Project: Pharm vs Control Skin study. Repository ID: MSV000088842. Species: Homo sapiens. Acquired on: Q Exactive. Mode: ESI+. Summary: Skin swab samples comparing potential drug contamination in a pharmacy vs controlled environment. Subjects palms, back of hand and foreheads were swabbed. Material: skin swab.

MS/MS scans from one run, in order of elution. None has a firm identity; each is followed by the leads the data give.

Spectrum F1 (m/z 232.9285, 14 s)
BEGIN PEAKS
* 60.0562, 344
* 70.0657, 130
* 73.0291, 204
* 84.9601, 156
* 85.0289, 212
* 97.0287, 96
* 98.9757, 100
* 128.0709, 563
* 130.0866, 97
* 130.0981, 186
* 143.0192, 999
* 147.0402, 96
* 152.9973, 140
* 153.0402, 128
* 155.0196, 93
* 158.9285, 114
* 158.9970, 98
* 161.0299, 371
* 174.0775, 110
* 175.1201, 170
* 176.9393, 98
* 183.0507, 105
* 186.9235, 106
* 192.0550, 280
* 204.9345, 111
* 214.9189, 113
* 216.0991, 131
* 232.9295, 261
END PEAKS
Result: Likely inorganic or metal-containing ion. This scan alone may not settle the call.

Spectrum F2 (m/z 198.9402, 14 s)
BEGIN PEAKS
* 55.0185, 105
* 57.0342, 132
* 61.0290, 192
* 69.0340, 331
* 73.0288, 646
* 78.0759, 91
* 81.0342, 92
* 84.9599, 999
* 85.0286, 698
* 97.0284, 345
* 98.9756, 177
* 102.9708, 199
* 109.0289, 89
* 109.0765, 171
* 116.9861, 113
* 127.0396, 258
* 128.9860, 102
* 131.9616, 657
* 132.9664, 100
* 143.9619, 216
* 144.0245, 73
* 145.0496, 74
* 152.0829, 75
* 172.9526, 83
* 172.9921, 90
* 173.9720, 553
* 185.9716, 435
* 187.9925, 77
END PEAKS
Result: Likely inorganic or metal-containing ion. This scan alone may not settle the call.

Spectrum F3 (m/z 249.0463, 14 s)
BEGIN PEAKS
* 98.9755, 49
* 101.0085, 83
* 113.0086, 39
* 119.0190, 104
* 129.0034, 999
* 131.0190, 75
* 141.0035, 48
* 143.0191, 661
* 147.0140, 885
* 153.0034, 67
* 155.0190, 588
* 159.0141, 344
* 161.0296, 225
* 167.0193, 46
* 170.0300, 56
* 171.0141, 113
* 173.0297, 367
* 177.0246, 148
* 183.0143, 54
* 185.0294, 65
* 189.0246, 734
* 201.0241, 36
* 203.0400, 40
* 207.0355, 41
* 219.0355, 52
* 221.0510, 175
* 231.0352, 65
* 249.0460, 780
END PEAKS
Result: Precursor loses CO to 221.0510, C2H4O2 to 189.0246.

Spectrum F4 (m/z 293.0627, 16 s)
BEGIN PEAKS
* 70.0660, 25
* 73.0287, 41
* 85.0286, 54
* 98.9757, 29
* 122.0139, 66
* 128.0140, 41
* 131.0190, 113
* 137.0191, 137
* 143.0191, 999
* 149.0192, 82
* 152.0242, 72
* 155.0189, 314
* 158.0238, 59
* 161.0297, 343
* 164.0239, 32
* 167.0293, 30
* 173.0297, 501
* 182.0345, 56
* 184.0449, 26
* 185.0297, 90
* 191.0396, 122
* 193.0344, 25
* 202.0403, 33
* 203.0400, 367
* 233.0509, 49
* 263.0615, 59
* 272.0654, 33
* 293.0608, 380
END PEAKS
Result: Small ions: 85.0286 C4H5O2+. Formula candidates: C7H18O10P+ (55% of fragment height).

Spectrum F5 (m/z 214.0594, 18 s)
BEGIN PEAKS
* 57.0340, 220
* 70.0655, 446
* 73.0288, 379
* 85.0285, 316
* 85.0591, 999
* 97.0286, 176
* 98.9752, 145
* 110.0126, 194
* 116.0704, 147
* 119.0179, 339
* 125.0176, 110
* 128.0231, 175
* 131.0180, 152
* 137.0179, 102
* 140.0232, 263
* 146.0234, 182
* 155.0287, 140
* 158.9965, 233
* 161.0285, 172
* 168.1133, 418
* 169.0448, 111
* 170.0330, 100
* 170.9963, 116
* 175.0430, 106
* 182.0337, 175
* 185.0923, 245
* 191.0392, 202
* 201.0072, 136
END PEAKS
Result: Precursor loses CH4O to 182.0337. Small ions: 97.0286 C5H5O2+, 85.0285 C4H5O2+, 73.0288 C3H5O2+, 57.0340 C3H5O+.

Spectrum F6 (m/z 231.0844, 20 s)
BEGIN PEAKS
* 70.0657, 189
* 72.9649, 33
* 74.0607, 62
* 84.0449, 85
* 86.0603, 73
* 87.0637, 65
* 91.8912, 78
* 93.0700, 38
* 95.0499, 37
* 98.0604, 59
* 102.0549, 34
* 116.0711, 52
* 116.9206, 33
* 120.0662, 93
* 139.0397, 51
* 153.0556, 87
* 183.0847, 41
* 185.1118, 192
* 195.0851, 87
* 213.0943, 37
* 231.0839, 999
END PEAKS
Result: Small ions: 102.0549 C4H8NO2+, 98.0604 C5H8NO+, 93.0700 C7H9+, 86.0603 C4H8NO+, 84.0449 C4H6NO+, 70.0657 C4H8N+.

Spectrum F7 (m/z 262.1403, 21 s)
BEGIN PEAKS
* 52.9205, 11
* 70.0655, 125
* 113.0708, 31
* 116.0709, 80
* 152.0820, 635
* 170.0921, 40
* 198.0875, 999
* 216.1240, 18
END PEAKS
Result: Small ions: 116.0709 C5H10NO2+, 70.0655 C4H8N+. Formula candidates: C10H20N3O5+ (92% of fragment height).

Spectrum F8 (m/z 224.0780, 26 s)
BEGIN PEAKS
* 58.0655, 12
* 75.9626, 14
* 84.0809, 13
* 87.0444, 27
* 91.8931, 18
* 108.0891, 43
* 126.0994, 56
* 132.0813, 31
* 143.0338, 17
* 165.0557, 26
* 178.0725, 999 (C7H8N5O+ loss of CH2O2)
* 224.0759, 210 (C8H10N5O3+ (precursor))
END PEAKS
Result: Best ion formula, uncertain: C8H10N5O3+. The call may need more than this one scan.
Structure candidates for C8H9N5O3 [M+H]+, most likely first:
  2-[(6-oxo-1,7-dihydropurin-2-yl)amino]propanoic acid, CC(Nc1nc2nc[nH]c2c(=O)[nH]1)C(=O)O: 33%
  not listed: 67%

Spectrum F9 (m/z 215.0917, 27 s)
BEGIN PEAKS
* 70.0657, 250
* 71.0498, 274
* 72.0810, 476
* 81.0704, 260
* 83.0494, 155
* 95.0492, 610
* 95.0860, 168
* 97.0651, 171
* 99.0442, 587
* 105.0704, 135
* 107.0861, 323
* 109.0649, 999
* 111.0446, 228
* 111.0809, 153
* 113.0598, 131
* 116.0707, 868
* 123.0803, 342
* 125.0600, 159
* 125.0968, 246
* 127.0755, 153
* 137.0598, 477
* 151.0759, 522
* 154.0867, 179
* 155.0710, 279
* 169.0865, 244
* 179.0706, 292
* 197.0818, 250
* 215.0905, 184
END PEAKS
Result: Precursor loses H2O to 197.0818, 2 H2O to 179.0706, C2H4O2 to 155.0710, CH2O2 + H2O to 151.0759. Small ions: 169.0865 C9H13O3+, 154.0867 C8H12NO2+, 151.0759 C9H11O2+, 137.0598 C8H9O2+, 127.0755 C7H11O2+, 125.0600 C7H9O2+, 113.0598 C6H9O2+, 111.0809 C7H11O+, 111.0446 C6H7O2+, 109.0649 C7H9O+, 107.0861 C8H11+, 105.0704 C8H9+, 99.0442 C5H7O2+, 97.0651 C6H9O+, 95.0860 C7H11+, 95.0492 C6H7O+, 83.0494 C5H7O+, 81.0704 C6H9+, 72.0810 C4H10N+.

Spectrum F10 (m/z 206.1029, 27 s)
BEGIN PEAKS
* 71.0495, 252 (C4H7O+)
* 73.0524, 166
* 78.0974, 121
* 81.0699, 256 (C6H9+)
* 83.0494, 209 (C5H7O+)
* 86.0966, 265
* 95.0492, 193 (C6H7O+)
* 101.0599, 103 (C5H9O2+)
* 111.0804, 445 (C7H11O+ loss of CH5NO4)
* 113.0596, 699 (C6H9O2+ loss of C2H7NO3)
* 125.0598, 739 (C7H9O2+ loss of CH7NO3)
* 128.1071, 979
* 129.0547, 141 (C6H9O3+ loss of C2H7NO2)
* 132.0661, 252
* 136.0618, 189
* 142.1228, 999
* 143.0705, 168 (C7H11O3+ loss of CH5NO2)
* 146.0707, 120
* 153.0547, 215 (C8H9O3+ loss of 2 H2O + NH3)
* 153.0914, 512
* 160.1333, 214
* 171.0654, 886 (C8H11O4+ loss of H2O + NH3)
* 171.1014, 232
* 174.0775, 438
* 174.1126, 231
* 188.1282, 465
* 189.0753, 158 (C8H13O5+ loss of NH3)
* 206.1021, 792 (C8H16NO5+ (precursor))
END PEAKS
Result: Best ion formula, uncertain: C8H16NO5+. The call may need more than this one scan.

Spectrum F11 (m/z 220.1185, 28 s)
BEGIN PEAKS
* 67.0546, 94 (C5H7+)
* 82.0655, 144
* 83.0492, 82 (C5H7O+)
* 85.0285, 79 (C4H5O2+)
* 85.0650, 130 (C5H9O+)
* 90.0552, 159
* 91.8927, 58
* 94.0653, 198
* 95.0603, 469
* 97.0653, 73
* 99.0444, 109 (C5H7O2+)
* 107.0494, 82 (C7H7O+)
* 114.9095, 60
* 121.0650, 254 (C8H9O+ loss of CH9NO4)
* 123.0813, 61
* 125.0598, 222 (C7H9O2+ loss of C2H9NO3)
* 132.0812, 85
* 139.0756, 181 (C8H11O2+ loss of CH7NO3)
* 143.0704, 250 (C7H11O3+ loss of C2H7NO2)
* 149.0602, 142 (C9H9O2+ loss of H9NO3)
* 157.0841, 76
* 167.0701, 548 (C9H11O3+ loss of 2 H2O + NH3)
* 174.0779, 159
* 176.1184, 792
* 185.0811, 999 (C9H13O4+ loss of H2O + NH3)
* 202.1067, 74 (C9H16NO4+ loss of H2O)
* 203.0917, 180 (C9H15O5+ loss of NH3)
* 220.1186, 228 (C9H18NO5+ (precursor))
END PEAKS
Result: Best ion formula, uncertain: C9H18NO5+. This scan alone may not settle the call.

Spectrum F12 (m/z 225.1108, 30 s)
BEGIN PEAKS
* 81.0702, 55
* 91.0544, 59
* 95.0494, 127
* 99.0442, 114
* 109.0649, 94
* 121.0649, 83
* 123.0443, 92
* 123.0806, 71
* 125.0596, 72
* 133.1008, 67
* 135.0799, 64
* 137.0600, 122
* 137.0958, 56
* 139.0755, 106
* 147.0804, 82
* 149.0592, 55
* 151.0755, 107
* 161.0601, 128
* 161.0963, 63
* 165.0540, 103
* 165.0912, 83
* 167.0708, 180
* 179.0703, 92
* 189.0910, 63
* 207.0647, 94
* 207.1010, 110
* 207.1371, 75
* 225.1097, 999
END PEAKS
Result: Precursor loses H2O to 207.1010. Small ions: 167.0708 C9H11O3+, 165.0912 C10H13O2+, 151.0755 C9H11O2+, 139.0755 C8H11O2+, 137.0958 C9H13O+, 137.0600 C8H9O2+, 125.0596 C7H9O2+, 123.0443 C7H7O2+, 121.0649 C8H9O+, 109.0649 C7H9O+, 99.0442 C5H7O2+, 95.0494 C6H7O+, 91.0544 C7H7+, 81.0702 C6H9+.

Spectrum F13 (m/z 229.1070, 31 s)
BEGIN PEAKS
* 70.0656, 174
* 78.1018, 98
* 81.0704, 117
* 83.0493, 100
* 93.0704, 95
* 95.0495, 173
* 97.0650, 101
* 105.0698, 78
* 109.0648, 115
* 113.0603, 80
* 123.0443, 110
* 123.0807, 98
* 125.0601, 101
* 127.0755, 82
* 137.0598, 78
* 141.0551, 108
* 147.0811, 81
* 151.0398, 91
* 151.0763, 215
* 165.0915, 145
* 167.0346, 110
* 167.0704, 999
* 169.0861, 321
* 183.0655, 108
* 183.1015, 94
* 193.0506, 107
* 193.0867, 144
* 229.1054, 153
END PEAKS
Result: Precursor loses 2 H2O to 193.0867, C2H6O to 183.0655, C2H4O2 to 169.0861, CH2O2 + H2O to 165.0915. Small ions: 169.0861 C9H13O3+, 167.0704 C9H11O3+, 165.0915 C10H13O2+, 141.0551 C7H9O3+, 137.0598 C8H9O2+, 127.0755 C7H11O2+, 125.0601 C7H9O2+, 123.0443 C7H7O2+, 113.0603 C6H9O2+, 109.0648 C7H9O+, 105.0698 C8H9+, 97.0650 C6H9O+, 95.0495 C6H7O+, 93.0704 C7H9+, 83.0493 C5H7O+, 81.0704 C6H9+, 70.0656 C4H8N+.

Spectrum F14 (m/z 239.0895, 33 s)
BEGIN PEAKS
* 70.9855, 21
* 81.0699, 32 (C6H9+)
* 89.0599, 153 (C4H9O2+)
* 91.0538, 28 (C7H7+)
* 91.8941, 29
* 95.0488, 60 (C6H7O+)
* 98.8675, 27
* 99.0438, 35 (C5H7O2+)
* 105.0336, 32 (C7H5O+)
* 109.0647, 40 (C7H9O+)
* 111.0798, 32 (C7H11O+)
* 113.0342, 25
* 123.0799, 47
* 123.1169, 31
* 125.0604, 36 (C7H9O2+)
* 133.0853, 57 (C6H13O3+)
* 163.0744, 73
* 165.0605, 33
* 179.0682, 222 (C8H12NaO3+ loss of C2H4O2)
* 181.0468, 66 (C7H10NaO4+ loss of C3H6O)
* 185.8931, 27
* 193.0502, 36
* 198.8567, 28
* 221.0783, 64 (C10H14NaO4+ loss of H2O)
* 221.1169, 47
* 232.2396, 27
* 239.0881, 999 (C10H16NaO5+ (precursor))
END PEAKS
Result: Likely formula C10H16O5 ([M+Na]+, ion C10H16NaO5+). This scan alone may not settle the call.

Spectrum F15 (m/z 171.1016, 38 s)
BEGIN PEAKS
* 55.0186, 53 (C3H3O+)
* 55.0548, 151 (C4H7+)
* 67.0549, 98 (C5H7+)
* 69.0340, 87 (C4H5O+)
* 70.0657, 68
* 71.0495, 881 (C4H7O+)
* 79.0548, 92 (C6H7+ loss of C3H8O3)
* 81.0701, 129 (C6H9+ loss of C3H6O3)
* 83.0493, 184 (C5H7O+ loss of C4H8O2)
* 83.0859, 108 (C6H11+ loss of C3H4O3)
* 93.0699, 172 (C7H9+ loss of C2H6O3)
* 95.0493, 272 (C6H7O+ loss of C3H8O2)
* 97.0649, 426 (C6H9O+ loss of C3H6O2)
* 97.1015, 142 (C7H13+ loss of C2H2O3)
* 100.1126, 103
* 101.0347, 291
* 107.0857, 186 (C8H11+ loss of CH2O2 + H2O)
* 109.0650, 161 (C7H9O+ loss of C2H6O2)
* 111.0441, 569 (C6H7O2+ loss of C3H8O)
* 111.0805, 999 (C7H11O+ loss of C2H4O2)
* 113.0602, 73 (C6H9O2+ loss of C3H6O)
* 125.0599, 490 (C7H9O2+ loss of C2H6O)
* 125.0966, 156
* 135.0809, 98 (C9H11O+ loss of 2 H2O)
* 139.0392, 259
* 153.0554, 120
* 153.0912, 859 (C9H13O2+ loss of H2O)
* 171.1022, 82 (C9H15O3+ (precursor))
END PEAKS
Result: Likely formula C9H14O3 ([M+H]+, ion C9H15O3+).
